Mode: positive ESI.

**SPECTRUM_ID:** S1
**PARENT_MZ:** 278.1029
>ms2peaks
58.0656 <100> = C3H8N+
69.0338 <24> = C4H5O+
121.0648 <22> = C8H9O+
149.0593 <11> = C9H9O2+
215.1426 <17>
234.1292 <13>
249.1506 <32>
Result: Best ion formula, uncertain: C14H16NO5+. Estimated probability 0.63. tR 12.8 min.

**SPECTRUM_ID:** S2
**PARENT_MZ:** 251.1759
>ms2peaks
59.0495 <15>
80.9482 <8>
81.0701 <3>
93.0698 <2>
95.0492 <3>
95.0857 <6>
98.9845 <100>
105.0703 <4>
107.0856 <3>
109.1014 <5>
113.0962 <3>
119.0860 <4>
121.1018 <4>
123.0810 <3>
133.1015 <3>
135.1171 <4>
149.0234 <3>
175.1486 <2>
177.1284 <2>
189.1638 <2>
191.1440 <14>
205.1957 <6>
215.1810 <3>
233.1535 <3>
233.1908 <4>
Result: Best ion formula, uncertain: C14H23N2O2+. This spectrum alone may not be enough to confirm it. Much of the strong signal is not assigned to this ion. tR 14.0 min.

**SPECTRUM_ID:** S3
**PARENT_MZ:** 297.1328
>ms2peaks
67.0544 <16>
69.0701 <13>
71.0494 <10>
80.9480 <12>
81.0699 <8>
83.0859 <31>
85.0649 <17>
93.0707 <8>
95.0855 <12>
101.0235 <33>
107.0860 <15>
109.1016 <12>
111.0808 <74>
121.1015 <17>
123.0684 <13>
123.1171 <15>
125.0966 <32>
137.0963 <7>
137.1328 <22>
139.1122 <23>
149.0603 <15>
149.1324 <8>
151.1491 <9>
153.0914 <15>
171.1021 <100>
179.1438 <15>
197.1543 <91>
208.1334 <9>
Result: Fragments with one fitting formula: 171.1021 C9H15O3+, 153.0914 C9H13O2+, 139.1122 C9H15O+, 137.1328 C10H17+, 137.0963 C9H13O+, 125.0966 C8H13O+, 123.1171 C9H15+, 121.1015 C9H13+, 111.0808 C7H11O+, 109.1016 C8H13+, 107.0860 C8H11+, 101.0235 C4H5O3+, 95.0855 C7H11+, 85.0649 C5H9O+, 83.0859 C6H11+, 81.0699 C6H9+, 71.0494 C4H7O+, 69.0701 C5H9+, 67.0544 C5H7+. tR 12.8 min.

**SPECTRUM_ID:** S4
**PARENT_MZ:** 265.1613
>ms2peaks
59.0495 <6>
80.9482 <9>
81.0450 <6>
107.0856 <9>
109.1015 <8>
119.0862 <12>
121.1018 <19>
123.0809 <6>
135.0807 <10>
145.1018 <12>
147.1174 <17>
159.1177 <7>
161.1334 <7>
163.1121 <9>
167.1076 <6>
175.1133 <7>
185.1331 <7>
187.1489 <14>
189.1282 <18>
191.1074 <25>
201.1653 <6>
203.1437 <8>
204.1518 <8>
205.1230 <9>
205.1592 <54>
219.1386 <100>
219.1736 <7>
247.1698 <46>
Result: Fragments with one fitting formula: 163.1121 C11H15O+, 161.1334 C12H17+, 159.1177 C12H15+, 147.1174 C11H15+, 145.1018 C11H13+, 135.0807 C9H11O+, 123.0809 C8H11O+, 121.1018 C9H13+, 119.0862 C9H11+, 109.1015 C8H13+, 107.0856 C8H11+, 59.0495 C3H7O+. tR 13.0 min.

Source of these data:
MS platform: Q Exactive
Preparation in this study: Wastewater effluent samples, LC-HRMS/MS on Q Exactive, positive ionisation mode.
Material: wastewater effluent
Method: positive mode LC-MS/MS Q Exactive
Project: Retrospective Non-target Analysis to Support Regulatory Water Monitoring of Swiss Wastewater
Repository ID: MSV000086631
